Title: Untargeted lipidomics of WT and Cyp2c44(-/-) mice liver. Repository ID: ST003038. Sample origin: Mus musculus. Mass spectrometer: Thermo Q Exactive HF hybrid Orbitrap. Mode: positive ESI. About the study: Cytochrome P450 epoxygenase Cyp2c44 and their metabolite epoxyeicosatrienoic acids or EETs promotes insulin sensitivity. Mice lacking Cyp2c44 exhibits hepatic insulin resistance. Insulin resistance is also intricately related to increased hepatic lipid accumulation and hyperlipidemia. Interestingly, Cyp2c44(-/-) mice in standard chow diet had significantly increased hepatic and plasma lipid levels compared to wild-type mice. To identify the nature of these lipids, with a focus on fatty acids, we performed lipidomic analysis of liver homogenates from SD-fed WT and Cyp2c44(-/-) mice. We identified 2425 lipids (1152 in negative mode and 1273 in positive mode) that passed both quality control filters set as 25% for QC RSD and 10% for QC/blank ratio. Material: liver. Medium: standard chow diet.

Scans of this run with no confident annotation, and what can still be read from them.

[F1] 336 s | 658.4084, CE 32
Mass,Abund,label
57.0699,57,C4H9+
60.0809,43,C3H10N+
67.0541,39,
69.0697,41,C5H9+
81.0697,47,C6H9+
86.0962,235,C5H12N+
89.0595,74,
95.0853,62,C7H11+
109.1009,55,C8H13+
124.9996,114,
133.0854,41,
184.0728,1000,
313.2734,214,C19H37O3+
459.2796,45,
475.3438,91,
599.3335,42,C29H53NaO9P+ (C3H9N lost)
623.5057,42,
658.4069,497,C32H62NNaO9P+ (precursor)
-> Ion formula probably C32H62NNaO9P+. Another ion of the same compound would help confirm this. The spectrum may be mixed.

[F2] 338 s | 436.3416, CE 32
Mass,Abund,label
57.0336,571,C3H5O+
67.0541,922,C5H7+
79.0542,572,C6H7+
81.0698,918,C6H9+
91.0541,789,C7H7+
93.0698,700,C7H9+
95.0854,1000,C7H11+
97.0646,549,C6H9O+
99.0439,676,C5H7O2+
105.0696,593,C8H9+
107.0855,456,C8H11+
109.1010,716,C8H13+
117.0696,526,C9H9+
119.0853,608,C9H11+
121.1009,617,
131.0852,704,C10H11+
133.1009,515,C10H13+
145.1011,532,C11H13+
-> A weak lead: CAR 17:0, C24H47NO4, [M+Na]+. Another ion of the same compound would help confirm this.

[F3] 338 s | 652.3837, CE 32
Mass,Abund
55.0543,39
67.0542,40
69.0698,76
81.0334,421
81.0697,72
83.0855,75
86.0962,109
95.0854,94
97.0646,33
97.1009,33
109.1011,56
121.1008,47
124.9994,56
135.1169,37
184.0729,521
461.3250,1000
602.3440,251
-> Fragments with one fitting formula: 109.1011 C8H13+, 95.0854 C7H11+, 86.0962 C5H12N+, 83.0855 C6H11+, 81.0697 C6H9+, 69.0698 C5H9+. Formula candidates: C31H59NO11P+, score 0.25; C38H54NO8+, score 0.15.

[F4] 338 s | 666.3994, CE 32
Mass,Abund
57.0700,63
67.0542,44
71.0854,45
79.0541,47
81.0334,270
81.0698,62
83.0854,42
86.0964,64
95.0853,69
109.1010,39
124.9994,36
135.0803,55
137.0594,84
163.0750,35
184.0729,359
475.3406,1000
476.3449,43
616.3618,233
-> Fragments with one fitting formula: 95.0853 C7H11+, 86.0964 C5H12N+, 81.0698 C6H9+, 57.0700 C4H9+. Formula candidates: C32H61NO11P+, score 0.34; C39H56NO8+, score 0.14.

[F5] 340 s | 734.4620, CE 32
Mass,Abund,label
60.0808,46,C3H10N+
86.0963,187,C5H12N+
124.9996,116,C2H6O4P+
184.0729,1000,C5H15NO4P+
684.4244,340,C36H63NO9P+ (CH6O2 lost)
734.4535,51,C37H69NO11P+ (precursor)
-> Ion formula probably C37H69NO11P+.

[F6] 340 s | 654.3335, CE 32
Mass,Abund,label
57.0700,119,C4H9+
83.0490,126,C5H7O+
147.1166,122,C11H15+
239.0465,38,
337.0233,247,
393.0858,87,C15H23O8P2+
469.1153,44,C21H27O8P2+ (C12H27N lost)
525.1791,244,C25H35O8P2+ (C8H19N lost)
581.2422,668,C29H43O8P2+ (C4H11N lost)
637.3057,1000,C33H51O8P2+ (NH3 lost)
638.3082,41,
-> Tentatively CC(C)(C)c1ccc(OP2(=O)OCC3(CO2)COP(=O)(Oc2ccc(C(C)(C)C)cc2C(C)(C)C)OC3)c(C(C)(C)C)c1 (C33H50O8P2, [M+NH4]+).
Candidates for C33H50O8P2 [M+NH4]+, with the chance of each: 51% CC(C)(C)c1ccc(OP2(=O)OCC3(CO2)COP(=O)(Oc2ccc(C(C)(C)C)cc2C(C)(C)C)OC3)c(C(C)(C)C)c1; 49% other

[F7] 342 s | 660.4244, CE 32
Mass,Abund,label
60.0808,43,C3H10N+
67.0541,40,C5H7+
69.0698,49,C5H9+
81.0697,56,C6H9+
83.0854,39,
86.0963,242,C5H12N+
95.0854,78,C7H11+
97.0647,97,C6H9O+
109.1009,41,C8H13+
124.9995,115,C2H6O4P+
146.9813,37,
163.1116,57,C11H15O+
181.1216,51,C11H17O2+
184.0728,1000,C5H15NO4P+
339.2886,79,C21H39O3+
477.3592,39,
519.4060,120,C32H55O5+ (C2H8NO4P lost)
660.4238,620,C34H63NO9P+ (precursor)
-> Ion formula probably C34H63NO9P+.

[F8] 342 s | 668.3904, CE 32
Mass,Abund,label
71.0729,41,
81.0697,29,
86.0963,299,C5H12N+
109.0646,76,C7H9O+
146.9815,158,C2H5NaO4P+
184.0728,72,
441.2358,46,C21H39NaO6P+
477.3534,36,
485.3225,961,
486.3267,36,
609.3164,521,C30H51NaO9P+ (C3H9N lost)
668.3899,1000,C33H60NNaO9P+ (precursor)
-> Ion formula probably C33H60NNaO9P+.

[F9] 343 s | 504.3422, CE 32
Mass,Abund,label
56.0357,29,
86.0962,222,C5H12N+
104.1067,729,C5H14NO+
146.9814,59,C2H5NaO4P+
445.2675,843,C21H43NaO6P+ (C3H9N lost)
446.2713,32,
504.3407,1000,C24H52NNaO6P+ (precursor)
-> A weak lead: LPC O-16:0, C24H52NO6P, [M+Na]+.

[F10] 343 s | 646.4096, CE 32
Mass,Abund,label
60.0808,43,C3H10N+
86.0963,231,C5H12N+
124.9995,118,C2H6O4P+
184.0728,1000,C5H15NO4P+
646.4084,534,C33H61NO9P+ (precursor)
-> Ion formula probably C33H61NO9P+.

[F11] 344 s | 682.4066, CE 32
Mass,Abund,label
71.0728,35,
85.0283,33,
86.0963,274,C5H12N+
146.9815,271,C2H5NaO4P+
184.0729,216,
499.3379,958,
500.3420,32,
623.3320,218,C31H53NaO9P+ (C3H9N lost)
632.3906,38,
682.4055,1000,C34H62NNaO9P+ (precursor)
-> Likely formula C34H62NO9P ([M+Na]+, ion C34H62NNaO9P+). Likely class: Glycerophospholipids.

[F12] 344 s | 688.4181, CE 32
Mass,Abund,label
57.0699,44,C4H9+
81.0333,39,C5H5O+
83.0855,36,C6H11+
86.0963,246,C5H12N+
95.0854,37,C7H11+
97.1010,51,C7H13+
120.9660,37,
146.9815,164,C2H5NaO4P+
184.0729,129,
475.3407,50,
483.3664,32,
497.3224,191,
505.3489,576,
547.3595,99,
595.3012,53,
629.3436,195,C30H55NaO10P+ (C3H9N lost)
638.3445,59,
688.4104,1000,C33H64NNaO10P+ (precursor)
-> Likely the lipid PC 25:1;O2 (C33H64NO10P, [M+Na]+). This scan alone may not settle the call.

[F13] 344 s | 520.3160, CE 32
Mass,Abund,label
86.0963,187,C5H12N+
104.1068,758,C5H14NO+
184.0730,35,
212.8890,24,
461.2426,209,C21H43KO6P+ (C3H9N lost)
520.3153,1000,C24H52KNO6P+ (precursor)
-> A weak lead: LPC O-16:0, C24H52NO6P, [M+K]+. Another ion of the same compound would help confirm this.

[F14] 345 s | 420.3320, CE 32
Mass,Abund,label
57.0700,155,C4H9+
84.0807,42,
136.0755,48,
171.1375,1000,C10H19O2+
182.0810,59,C9H12NO3+
-> [M+NH4]+ of C22H42O6, probably Triethylene glycol bis(2-ethylhexanoate), CCCCC(CC)C(=O)OCCOCCOCCOC(=O)C(CC)CCCC.
Candidates for C22H42O6 [M+NH4]+, with the chance of each: 84% Triethylene glycol bis(2-ethylhexanoate), CCCCC(CC)C(=O)OCCOCCOCCOC(=O)C(CC)CCCC; 16% other

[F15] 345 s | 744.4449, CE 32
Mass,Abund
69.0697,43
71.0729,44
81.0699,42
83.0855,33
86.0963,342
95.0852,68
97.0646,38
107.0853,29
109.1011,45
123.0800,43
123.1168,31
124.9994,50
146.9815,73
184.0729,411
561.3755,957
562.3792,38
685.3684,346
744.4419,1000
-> Neutral losses: C3H9N to 685.3684. Fragments with one fitting formula: 95.0852 C7H11+, 86.0963 C5H12N+.
